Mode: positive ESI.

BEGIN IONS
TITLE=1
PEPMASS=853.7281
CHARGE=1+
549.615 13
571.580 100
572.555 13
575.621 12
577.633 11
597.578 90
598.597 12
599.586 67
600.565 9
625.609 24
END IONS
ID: The ion is C53H98NaO6+. A better scan would help confirm this. Observed at 27.8 min.

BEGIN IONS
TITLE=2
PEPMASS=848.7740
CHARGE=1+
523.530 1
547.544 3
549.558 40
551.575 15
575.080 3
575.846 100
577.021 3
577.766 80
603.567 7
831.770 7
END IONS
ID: Tentative composition C53H102NO6+. Observed at 27.9 min.

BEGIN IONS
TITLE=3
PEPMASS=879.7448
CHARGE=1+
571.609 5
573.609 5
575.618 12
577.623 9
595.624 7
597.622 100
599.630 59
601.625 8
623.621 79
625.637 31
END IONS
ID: The ion is C55H100NaO6+. A better scan would help confirm this. Observed at 27.9 min.

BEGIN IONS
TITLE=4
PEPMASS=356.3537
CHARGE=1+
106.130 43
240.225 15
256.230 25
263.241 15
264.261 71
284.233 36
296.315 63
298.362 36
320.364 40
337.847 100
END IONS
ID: The ion is C22H46NO2+. Some main peaks are unassigned, so the spectrum may be mixed. Observed at 28.0 min.

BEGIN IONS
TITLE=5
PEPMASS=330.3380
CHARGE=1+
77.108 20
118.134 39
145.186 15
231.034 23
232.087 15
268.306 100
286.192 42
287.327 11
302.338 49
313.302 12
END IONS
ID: Tentative composition C20H44NO2+. Some main peaks are unassigned, so the spectrum may be mixed. Observed at 28.0 min.

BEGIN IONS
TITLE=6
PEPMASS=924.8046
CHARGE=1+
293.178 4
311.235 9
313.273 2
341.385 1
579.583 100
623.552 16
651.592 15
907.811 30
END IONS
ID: Tentative composition C59H106NO6+. Observed at 28.0 min.

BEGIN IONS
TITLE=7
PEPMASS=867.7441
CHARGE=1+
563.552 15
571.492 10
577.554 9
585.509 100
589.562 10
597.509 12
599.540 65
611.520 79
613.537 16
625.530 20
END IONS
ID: The ion is C54H100NaO6+. A better scan would help confirm this. Observed at 28.0 min.

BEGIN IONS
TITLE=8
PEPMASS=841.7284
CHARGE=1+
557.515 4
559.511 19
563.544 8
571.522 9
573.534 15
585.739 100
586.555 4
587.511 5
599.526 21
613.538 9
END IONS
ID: The ion is C52H98NaO6+. A better scan would help confirm this. Some main peaks are unassigned, so the spectrum may be mixed. Observed at 28.0 min.

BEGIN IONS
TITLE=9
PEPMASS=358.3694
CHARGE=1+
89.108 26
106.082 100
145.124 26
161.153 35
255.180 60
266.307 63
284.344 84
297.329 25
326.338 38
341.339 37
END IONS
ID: Tentative composition C22H48NO2+. Observed at 28.1 min.

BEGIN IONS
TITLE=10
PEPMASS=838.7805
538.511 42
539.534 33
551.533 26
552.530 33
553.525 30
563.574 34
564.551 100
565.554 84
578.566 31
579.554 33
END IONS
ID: Tentative composition C52H102NO6+. What was isolated is the M+2 isotope of that ion. Observed at 28.1 min.

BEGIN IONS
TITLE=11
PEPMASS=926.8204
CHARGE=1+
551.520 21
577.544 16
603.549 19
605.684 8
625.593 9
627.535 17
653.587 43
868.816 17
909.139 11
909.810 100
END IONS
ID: The ion is C59H108NO6+. Observed at 28.1 min.

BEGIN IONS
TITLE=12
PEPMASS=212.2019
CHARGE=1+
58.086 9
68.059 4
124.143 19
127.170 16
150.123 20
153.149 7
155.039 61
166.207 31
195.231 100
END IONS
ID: Tentative composition C13H26NO+. Some main peaks are unassigned, so the spectrum may be mixed. Observed at 28.1 min.

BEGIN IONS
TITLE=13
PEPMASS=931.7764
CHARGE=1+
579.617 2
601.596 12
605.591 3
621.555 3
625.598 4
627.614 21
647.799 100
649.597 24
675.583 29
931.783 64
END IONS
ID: The ion is C59H104NaO6+. A better scan would help confirm this. Observed at 28.2 min.

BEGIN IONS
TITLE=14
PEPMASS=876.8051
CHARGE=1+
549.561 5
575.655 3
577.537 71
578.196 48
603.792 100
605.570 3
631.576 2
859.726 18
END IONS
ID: Tentative composition C55H106NO6+. Observed at 28.2 min.

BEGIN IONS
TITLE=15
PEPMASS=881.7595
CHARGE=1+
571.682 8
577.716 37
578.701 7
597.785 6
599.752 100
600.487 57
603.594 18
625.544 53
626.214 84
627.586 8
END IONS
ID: The ion is C55H102NaO6+. A better scan would help confirm this. Observed at 28.2 min.

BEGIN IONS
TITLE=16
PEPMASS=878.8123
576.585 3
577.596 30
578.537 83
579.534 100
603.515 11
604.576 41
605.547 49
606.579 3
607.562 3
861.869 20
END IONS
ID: Tentative composition C55H106NO6+. What was isolated is the M+2 isotope of that ion. Observed at 28.2 min.

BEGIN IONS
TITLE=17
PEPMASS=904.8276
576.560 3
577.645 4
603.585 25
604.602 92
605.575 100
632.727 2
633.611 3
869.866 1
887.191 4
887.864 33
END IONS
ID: The ion is C57H108NO6+. What was isolated is the M+2 isotope of that ion. Observed at 28.2 min.

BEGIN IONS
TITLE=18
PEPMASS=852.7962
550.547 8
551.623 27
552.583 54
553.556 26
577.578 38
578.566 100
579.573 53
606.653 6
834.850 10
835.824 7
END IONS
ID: Tentative composition C53H104NO6+. What was isolated is the M+2 isotope of that ion. Observed at 28.2 min.

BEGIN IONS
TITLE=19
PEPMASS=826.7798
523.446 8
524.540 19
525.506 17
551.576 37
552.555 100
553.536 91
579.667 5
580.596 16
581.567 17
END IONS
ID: Tentative composition C51H102NO6+. What was isolated is the M+2 isotope of that ion. Observed at 28.3 min.

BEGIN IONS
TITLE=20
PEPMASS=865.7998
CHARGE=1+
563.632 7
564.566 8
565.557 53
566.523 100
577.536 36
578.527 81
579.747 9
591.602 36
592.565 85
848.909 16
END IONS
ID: Tentative composition C53H105N2O6+. A better scan would help confirm this. Observed at 28.3 min.

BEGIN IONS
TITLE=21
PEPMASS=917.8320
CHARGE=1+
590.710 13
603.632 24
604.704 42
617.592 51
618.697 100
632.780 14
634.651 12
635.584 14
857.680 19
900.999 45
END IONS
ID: Tentative composition C57H109N2O6+. This ion alone may not settle the call. Observed at 28.4 min.

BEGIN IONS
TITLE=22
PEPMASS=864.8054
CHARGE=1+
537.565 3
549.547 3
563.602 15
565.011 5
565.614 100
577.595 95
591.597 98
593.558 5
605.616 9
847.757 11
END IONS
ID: Tentative composition C54H106NO6+. Estimated probability 0.86. Observed at 28.4 min.
Annotated peaks: 577.595: C39H77O2+

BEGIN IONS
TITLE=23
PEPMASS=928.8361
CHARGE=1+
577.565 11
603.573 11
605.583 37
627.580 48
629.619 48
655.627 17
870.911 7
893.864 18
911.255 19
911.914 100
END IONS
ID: Tentative composition C59H110NO6+. Observed at 28.4 min.

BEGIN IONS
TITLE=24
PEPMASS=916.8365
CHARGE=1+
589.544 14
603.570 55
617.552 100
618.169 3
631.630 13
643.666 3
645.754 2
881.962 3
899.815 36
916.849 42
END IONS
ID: Ion C58H110NO6+, likely [M+NH4]+ of C58H106O6; structure open. A better scan would help confirm this. Estimated probability 0.93. Observed at 28.5 min.
Annotated peaks: 589.544: C35H73O6+; 617.552: C40H73O4+

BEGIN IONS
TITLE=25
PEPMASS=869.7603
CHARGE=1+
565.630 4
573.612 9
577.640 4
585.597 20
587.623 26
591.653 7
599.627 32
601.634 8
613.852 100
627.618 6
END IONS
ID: The ion is C54H102NaO6+. A better scan would help confirm this. Observed at 28.5 min.

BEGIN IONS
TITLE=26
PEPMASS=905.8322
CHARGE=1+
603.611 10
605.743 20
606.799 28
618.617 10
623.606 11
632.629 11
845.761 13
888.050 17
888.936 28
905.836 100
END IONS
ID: Tentative composition C56H109N2O6+. This ion alone may not settle the call. Observed at 28.5 min.

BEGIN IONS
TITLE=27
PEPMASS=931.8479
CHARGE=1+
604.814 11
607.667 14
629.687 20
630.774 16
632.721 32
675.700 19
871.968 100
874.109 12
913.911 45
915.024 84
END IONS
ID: Tentative composition C58H111N2O6+. This ion alone may not settle the call. Observed at 28.5 min.

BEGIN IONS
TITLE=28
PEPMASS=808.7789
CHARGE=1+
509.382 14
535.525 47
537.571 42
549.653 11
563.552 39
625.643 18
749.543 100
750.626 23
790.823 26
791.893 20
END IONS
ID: Tentative composition C51H102NO5+. A better scan would help confirm this. Observed at 28.6 min.

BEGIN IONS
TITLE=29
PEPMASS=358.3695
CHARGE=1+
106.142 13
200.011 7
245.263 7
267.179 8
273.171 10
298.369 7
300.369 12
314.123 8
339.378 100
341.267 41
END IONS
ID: Tentative composition C22H48NO2+. Some main peaks are unassigned, so the spectrum may be mixed. Observed at 28.6 min.

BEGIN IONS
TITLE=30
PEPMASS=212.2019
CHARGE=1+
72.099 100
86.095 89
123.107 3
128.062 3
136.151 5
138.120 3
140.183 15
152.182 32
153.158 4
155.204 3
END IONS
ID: Tentative composition C13H26NO+. Some main peaks are unassigned, so the spectrum may be mixed. Observed at 28.6 min.

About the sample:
Sample origin: Homo sapiens
Acquired on: LTQ Orbitrap Velos
Study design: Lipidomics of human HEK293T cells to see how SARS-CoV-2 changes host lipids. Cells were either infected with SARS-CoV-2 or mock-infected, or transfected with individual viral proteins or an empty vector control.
Sample: strain: HEK293T; time: 48 h; material: cells; treatment: viral protein NSP7 plasmid
Data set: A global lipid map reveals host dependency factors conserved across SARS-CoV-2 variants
